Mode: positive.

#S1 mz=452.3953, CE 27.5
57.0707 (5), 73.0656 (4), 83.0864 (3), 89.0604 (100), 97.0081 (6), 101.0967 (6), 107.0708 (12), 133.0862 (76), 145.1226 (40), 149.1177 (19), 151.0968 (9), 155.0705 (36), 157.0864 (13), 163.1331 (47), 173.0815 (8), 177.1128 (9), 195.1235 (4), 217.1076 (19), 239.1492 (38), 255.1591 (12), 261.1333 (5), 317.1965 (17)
C24H54NO6+; most likely C24H50O6 as [M+NH4]+. No structure assigned. The spectrum may be mixed. RT 29.8 min.
Peak assignments: m/z 239.1492 C10H23O6+; m/z 195.1235 C8H19O5+; m/z 173.0815 C8H13O4+; m/z 163.1331 C8H19O3+; m/z 157.0864 C8H13O3+; m/z 155.0705 C8H11O3+; m/z 151.0968 C6H15O4+; m/z 149.1177 C7H17O3+; m/z 145.1226 C8H17O2+; m/z 107.0708 C4H11O3+; m/z 101.0967 C6H13O+; m/z 57.0707 C4H9+
Chance of each structure for C24H50O6 [M+NH4]+: CCCCCCCCCCCCCCOCCOCCOCCOCCOCCO 0.15; CCCCCCCCCCOCCOCCOCCOCCOCCOCCCC 0.09; something else 0.76

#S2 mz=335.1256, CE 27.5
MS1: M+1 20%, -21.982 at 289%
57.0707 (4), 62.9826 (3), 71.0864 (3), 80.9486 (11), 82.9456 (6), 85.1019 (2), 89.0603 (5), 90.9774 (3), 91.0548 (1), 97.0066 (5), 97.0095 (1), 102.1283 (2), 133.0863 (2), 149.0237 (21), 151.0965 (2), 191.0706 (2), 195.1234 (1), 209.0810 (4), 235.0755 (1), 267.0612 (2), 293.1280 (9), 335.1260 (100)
The ion is C19H20NaO4+. Another ion of the same compound would help confirm this. RT 29.8 min.

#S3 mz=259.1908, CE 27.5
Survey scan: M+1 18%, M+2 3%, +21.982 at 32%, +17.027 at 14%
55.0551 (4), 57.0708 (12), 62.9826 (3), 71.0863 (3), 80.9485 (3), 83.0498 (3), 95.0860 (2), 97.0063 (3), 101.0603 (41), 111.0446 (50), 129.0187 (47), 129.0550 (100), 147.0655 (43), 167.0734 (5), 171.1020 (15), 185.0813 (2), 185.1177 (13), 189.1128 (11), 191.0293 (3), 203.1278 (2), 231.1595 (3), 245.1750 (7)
C14H27O4+; most likely C14H26O4 as [M+H]+. No structure assigned. Class: Fatty Acyls. RT 29.8 min.
Peak assignments: m/z 245.1750 C13H25O4+ (loss of CH2); m/z 189.1128 C9H17O4+ (loss of C5H10); m/z 185.1177 C10H17O3+ (loss of C4H10O); m/z 171.1020 C9H15O3+ (loss of C5H12O); m/z 147.0655 C6H11O4+; m/z 129.0550 C6H9O3+; m/z 111.0446 C6H7O2+; m/z 101.0603 C5H9O2+; m/z 57.0708 C4H9+; m/z 55.0551 C4H7+
Chance of each structure for C14H26O4 [M+H]+: Diisobutyl adipate, CC(C)COC(=O)CCCCC(=O)OCC(C)C 0.30; dibutyladipate, CCCCOC(=O)CCCCC(=O)OCCCC 0.21; something else 0.49

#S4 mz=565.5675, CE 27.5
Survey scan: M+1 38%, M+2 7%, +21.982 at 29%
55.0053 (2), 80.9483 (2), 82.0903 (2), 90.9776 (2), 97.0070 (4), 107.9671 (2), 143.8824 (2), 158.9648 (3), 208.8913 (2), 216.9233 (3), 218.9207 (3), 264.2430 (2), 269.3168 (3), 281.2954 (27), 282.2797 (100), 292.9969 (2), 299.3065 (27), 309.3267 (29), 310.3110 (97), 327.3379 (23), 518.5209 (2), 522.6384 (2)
Likely N-[2-(hexadecanoylamino)ethyl]octadecanamide, CCCCCCCCCCCCCCCCCC(=O)NCCNC(=O)CCCCCCCCCCCCCCC or a close isomer (C36H72N2O2, [M+H]+). Class: Fatty Acyls. RT 29.9 min.
Peak assignments: m/z 327.3379 C20H43N2O+; m/z 310.3110 C20H40NO+; m/z 309.3267 C20H41N2+; m/z 299.3065 C18H39N2O+; m/z 282.2797 C18H36NO+; m/z 281.2954 C18H37N2+
Chance of each structure for C36H72N2O2 [M+H]+: N-[2-(hexadecanoylamino)ethyl]octadecanamide, CCCCCCCCCCCCCCCCCC(=O)NCCNC(=O)CCCCCCCCCCCCCCC 0.73; something else 0.27

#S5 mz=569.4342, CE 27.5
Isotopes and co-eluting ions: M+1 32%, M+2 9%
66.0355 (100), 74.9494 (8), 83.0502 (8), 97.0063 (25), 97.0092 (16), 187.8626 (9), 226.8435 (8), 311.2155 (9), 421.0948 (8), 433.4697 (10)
The ion is C35H62KO3+. Another ion of the same compound would help confirm this. Some main peaks are unassigned, so the spectrum may be mixed. RT 29.9 min.

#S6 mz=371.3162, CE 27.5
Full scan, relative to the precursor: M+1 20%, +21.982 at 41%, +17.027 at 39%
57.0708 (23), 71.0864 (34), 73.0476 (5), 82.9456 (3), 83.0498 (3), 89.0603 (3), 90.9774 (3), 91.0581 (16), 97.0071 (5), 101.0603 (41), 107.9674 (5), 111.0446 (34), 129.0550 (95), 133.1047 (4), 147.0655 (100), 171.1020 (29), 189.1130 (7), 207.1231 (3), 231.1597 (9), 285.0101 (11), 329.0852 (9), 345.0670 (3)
[M+H]+ of C22H42O4, probably Di(2-ethylhexyl) adipate, CCCCC(CC)COC(=O)CCCCC(=O)OCC(CC)CCCC. Class: Fatty Acyls. RT 29.9 min.
Peak assignments: m/z 231.1597 C12H23O4+; m/z 189.1130 C9H17O4+; m/z 171.1020 C9H15O3+; m/z 147.0655 C6H11O4+; m/z 129.0550 C6H9O3+; m/z 111.0446 C6H7O2+; m/z 101.0603 C5H9O2+; m/z 71.0864 C5H11+; m/z 57.0708 C4H9+ (piece *CCCC)
Chance of each structure for C22H42O4 [M+H]+: Di(2-ethylhexyl) adipate, CCCCC(CC)COC(=O)CCCCC(=O)OCC(CC)CCCC 0.85; something else 0.15

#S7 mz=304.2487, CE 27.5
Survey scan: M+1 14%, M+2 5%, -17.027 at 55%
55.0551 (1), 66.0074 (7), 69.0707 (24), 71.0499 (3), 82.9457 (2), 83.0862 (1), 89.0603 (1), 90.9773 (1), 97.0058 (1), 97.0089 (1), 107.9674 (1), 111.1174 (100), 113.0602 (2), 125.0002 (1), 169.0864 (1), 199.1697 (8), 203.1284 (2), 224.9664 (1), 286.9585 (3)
[M+NH4]+ of C16H30O4, probably 2,2,4-Trimethyl-1,3-pentadienol diisobutyrate, CC(C)C(=O)OCC(C)(C)C(OC(=O)C(C)C)C(C)C. Class: Carboxylic acids and derivatives. RT 29.9 min.
Peak assignments: m/z 199.1697 C12H23O2+; m/z 111.1174 C8H15+; m/z 69.0707 C5H9+
Chance of each structure for C16H30O4 [M+NH4]+: 2,2,4-Trimethyl-1,3-pentadienol diisobutyrate, CC(C)C(=O)OCC(C)(C)C(OC(=O)C(C)C)C(C)C 0.88; (3-butanoyloxy-2,2,4-trimethylpentyl) butanoate, CCCC(=O)OCC(C)(C)C(OC(=O)CCC)C(C)C 0.04; something else 0.08

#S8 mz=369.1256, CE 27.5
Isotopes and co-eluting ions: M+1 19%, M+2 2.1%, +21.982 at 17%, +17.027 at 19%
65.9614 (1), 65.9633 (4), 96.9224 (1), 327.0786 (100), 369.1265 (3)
Likely 2-Isopropylphenyl diphenyl phosphate, CC(C)c1ccccc1OP(=O)(Oc1ccccc1)Oc1ccccc1 or a close isomer (C21H21O4P, [M+H]+). RT 29.9 min.
Peak assignments: m/z 369.1265 C21H22O4P+ precursor; m/z 327.0786 C18H16O4P+ (loss of C3H6)

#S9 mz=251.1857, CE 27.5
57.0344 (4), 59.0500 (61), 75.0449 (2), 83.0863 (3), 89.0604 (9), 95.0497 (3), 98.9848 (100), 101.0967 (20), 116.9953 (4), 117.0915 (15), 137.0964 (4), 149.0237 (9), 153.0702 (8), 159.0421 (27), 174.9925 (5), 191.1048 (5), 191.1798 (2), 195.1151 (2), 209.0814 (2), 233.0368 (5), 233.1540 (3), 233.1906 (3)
C12H27O5+; most likely C12H26O5 as [M+H]+. No structure assigned. The spectrum may be mixed. RT 29.9 min.

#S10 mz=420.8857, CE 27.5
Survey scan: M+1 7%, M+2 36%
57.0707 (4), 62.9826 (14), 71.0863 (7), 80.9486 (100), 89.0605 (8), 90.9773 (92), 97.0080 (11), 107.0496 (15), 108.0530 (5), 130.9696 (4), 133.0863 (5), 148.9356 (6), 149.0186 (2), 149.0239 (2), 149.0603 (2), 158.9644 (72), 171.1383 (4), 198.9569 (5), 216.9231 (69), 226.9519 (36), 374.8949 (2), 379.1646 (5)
Likely inorganic or metal-containing ion. RT 29.9 min.

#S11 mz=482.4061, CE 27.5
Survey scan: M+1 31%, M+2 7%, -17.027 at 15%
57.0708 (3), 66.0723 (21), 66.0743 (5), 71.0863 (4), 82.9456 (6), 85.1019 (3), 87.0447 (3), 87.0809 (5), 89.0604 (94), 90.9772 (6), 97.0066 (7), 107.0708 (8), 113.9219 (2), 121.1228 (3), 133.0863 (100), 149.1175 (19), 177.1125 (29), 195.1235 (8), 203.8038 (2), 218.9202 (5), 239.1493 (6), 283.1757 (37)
C25H56NO7+; most likely C25H52O7 as [M+NH4]+. No structure assigned. Class: Organooxygen compounds. RT 29.9 min.
Peak assignments: m/z 283.1757 C12H27O7+; m/z 239.1493 C10H23O6+; m/z 195.1235 C8H19O5+; m/z 149.1175 C7H17O3+; m/z 107.0708 C4H11O3+; m/z 87.0809 C5H11O+; m/z 71.0863 C5H11+
Chance of each structure for C25H52O7 [M+NH4]+: CCCCCCCCCCCCCOCCOCCOCCOCCOCCOCCO 0.27; CCCCCCCCCCCC(C)OCCOCCOCCOCCOCCOCCO (in silico) 0.08; something else 0.65

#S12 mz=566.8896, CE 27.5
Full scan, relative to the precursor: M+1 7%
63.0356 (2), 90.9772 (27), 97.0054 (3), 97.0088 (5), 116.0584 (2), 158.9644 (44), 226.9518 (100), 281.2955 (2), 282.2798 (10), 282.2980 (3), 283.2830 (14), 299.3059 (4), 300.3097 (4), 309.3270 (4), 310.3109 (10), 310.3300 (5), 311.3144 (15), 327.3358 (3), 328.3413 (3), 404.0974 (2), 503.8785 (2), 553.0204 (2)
Likely salt cluster ion: C8O8F12Na5+. RT 29.9 min.

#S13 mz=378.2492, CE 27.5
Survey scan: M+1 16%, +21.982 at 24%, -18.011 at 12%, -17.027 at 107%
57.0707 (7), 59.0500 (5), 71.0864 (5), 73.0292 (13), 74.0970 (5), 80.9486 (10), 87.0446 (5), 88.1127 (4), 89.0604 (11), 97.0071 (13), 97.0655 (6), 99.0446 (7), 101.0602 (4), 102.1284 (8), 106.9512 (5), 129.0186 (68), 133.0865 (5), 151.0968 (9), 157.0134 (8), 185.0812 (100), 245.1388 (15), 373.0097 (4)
[M+NH4]+ of C18H32O7, probably Tributyl citrate, CCCCOC(=O)CC(O)(CC(=O)OCCCC)C(=O)OCCCC. Class: Carboxylic acids and derivatives. RT 29.9 min.
Peak assignments: m/z 245.1388 C12H21O5+ (piece *C(O)(CC(=O)OCCCC)C(=O)OCCCC); m/z 185.0812 C9H13O4+; m/z 157.0134 C6H5O5+; m/z 151.0968 C6H15O4+; m/z 133.0865 C6H13O3+; m/z 129.0186 C5H5O4+; m/z 101.0602 C5H9O2+ (piece *C(=O)OCCCC); m/z 99.0446 C5H7O2+; m/z 97.0655 C6H9O+; m/z 89.0604 C4H9O2+; m/z 87.0446 C4H7O2+; m/z 73.0292 C3H5O2+; m/z 71.0864 C5H11+; m/z 59.0500 C3H7O+; m/z 57.0707 C4H9+ (piece *CCCC)
Chance of each structure for C18H32O7 [M+NH4]+: Tributyl citrate, CCCCOC(=O)CC(O)(CC(=O)OCCCC)C(=O)OCCCC 0.78; tris(2-methylpropyl) 2-hydroxypropane-1,2,3-tricarboxylate, CC(C)COC(=O)CC(O)(CC(=O)OCC(C)C)C(=O)OCC(C)C 0.05; something else 0.17

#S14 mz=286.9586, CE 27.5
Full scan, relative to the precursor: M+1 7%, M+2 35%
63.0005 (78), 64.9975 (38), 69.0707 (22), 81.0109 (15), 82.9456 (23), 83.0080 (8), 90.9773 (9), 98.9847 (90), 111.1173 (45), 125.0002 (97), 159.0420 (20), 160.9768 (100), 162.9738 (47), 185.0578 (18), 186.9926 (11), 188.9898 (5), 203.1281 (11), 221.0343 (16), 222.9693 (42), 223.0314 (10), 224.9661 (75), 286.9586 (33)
Tris(2-chloroethyl) phosphate, O=P(OCCCl)(OCCCl)OCCCl; C6H12Cl3O4P, [M+H]+. No standard was run. The selected precursor is its M+2 isotope peak. RT 29.9 min.

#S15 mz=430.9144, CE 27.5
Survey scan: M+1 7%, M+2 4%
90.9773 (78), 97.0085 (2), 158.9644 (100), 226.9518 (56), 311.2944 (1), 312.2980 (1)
Likely salt cluster ion: C6H6O12Na7+. RT 29.9 min.

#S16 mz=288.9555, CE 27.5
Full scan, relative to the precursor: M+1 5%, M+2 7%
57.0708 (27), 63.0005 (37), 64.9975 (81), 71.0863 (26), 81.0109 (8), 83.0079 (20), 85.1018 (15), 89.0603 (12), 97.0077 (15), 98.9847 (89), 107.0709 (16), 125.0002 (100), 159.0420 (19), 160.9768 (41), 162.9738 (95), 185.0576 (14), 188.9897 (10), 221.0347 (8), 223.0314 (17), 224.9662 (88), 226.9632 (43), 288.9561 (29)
Small ions: 85.1018 C6H13+. Formula: undetermined. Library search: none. RT 29.9 min.

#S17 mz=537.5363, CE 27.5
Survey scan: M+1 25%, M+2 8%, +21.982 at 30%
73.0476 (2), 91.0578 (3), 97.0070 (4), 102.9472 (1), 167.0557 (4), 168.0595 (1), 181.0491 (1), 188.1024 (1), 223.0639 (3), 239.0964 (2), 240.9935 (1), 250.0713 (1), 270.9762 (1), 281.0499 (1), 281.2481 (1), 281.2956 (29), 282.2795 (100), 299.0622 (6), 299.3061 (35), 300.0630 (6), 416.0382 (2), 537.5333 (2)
Likely N-[2-(hexadecanoylamino)ethyl]hexadecanamide, CCCCCCCCCCCCCCCC(=O)NCCNC(=O)CCCCCCCCCCCCCCC or a close isomer (C34H68N2O2, [M+H]+). Class: Fatty Acyls. RT 29.9 min.
Peak assignments: m/z 537.5333 C34H69N2O2+ precursor; m/z 299.3061 C18H39N2O+; m/z 282.2795 C18H36NO+; m/z 281.2956 C18H37N2+
Chance of each structure for C34H68N2O2 [M+H]+: N-[2-(hexadecanoylamino)ethyl]hexadecanamide, CCCCCCCCCCCCCCCC(=O)NCCNC(=O)CCCCCCCCCCCCCCC 0.72; 2-hexyl-N-[2-(2-hexyldecanoylamino)ethyl]decanamide, CCCCCCCCC(CCCCCC)C(=O)NCCNC(=O)C(CCCCCC)CCCCCCCC 0.04; something else 0.24

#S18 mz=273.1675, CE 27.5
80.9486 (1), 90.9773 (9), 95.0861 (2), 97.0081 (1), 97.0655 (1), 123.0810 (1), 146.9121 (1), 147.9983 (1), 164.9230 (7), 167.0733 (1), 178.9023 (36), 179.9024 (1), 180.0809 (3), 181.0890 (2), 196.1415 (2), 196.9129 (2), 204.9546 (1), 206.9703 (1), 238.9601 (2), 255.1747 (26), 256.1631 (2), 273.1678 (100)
The ion is C12H26NaO5+. Another ion of the same compound would help confirm this. The spectrum may be mixed. RT 29.9 min.

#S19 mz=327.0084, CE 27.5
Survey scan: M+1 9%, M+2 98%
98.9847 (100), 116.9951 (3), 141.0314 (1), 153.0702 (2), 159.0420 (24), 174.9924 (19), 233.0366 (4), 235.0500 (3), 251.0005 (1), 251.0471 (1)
Tentative composition C9H19Cl3O4P+. RT 30.0 min.

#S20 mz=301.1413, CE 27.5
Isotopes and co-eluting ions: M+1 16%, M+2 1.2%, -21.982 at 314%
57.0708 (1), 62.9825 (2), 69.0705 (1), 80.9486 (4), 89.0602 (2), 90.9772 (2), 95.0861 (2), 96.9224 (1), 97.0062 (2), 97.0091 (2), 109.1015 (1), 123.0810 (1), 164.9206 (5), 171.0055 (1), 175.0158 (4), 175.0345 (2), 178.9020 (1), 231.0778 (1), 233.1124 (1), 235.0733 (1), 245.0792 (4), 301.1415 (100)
Tentative composition C16H22NaO4+. RT 30.0 min.

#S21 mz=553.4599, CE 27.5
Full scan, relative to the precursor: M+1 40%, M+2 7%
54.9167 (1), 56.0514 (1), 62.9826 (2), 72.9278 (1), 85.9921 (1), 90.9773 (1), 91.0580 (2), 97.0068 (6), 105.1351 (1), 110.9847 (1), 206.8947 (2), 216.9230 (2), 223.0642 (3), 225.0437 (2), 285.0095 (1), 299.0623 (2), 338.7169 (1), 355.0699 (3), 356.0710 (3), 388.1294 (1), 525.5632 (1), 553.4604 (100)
The ion is C35H62NaO3+. Another ion of the same compound would help confirm this. RT 30.0 min.

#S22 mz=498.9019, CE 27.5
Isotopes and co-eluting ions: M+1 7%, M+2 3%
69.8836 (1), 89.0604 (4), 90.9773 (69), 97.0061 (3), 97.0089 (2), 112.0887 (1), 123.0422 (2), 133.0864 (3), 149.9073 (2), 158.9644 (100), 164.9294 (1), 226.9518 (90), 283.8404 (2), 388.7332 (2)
Likely salt cluster ion: C7H3O10F6Na6+. RT 30.0 min.

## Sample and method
Sample origin: Homo sapiens
MS platform: Thermo Q Exactive Orbitrap
Study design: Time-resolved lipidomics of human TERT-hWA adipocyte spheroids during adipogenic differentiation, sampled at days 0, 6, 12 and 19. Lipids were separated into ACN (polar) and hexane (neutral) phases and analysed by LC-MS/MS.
Run details: method: ACN phase; reversed phase C18; positive mode; material: Adipocyte spheroids; treatment: adipogenic differentiation cocktail; time: day 12; extract: ACN phase; strain: TERT-hWA
Dataset: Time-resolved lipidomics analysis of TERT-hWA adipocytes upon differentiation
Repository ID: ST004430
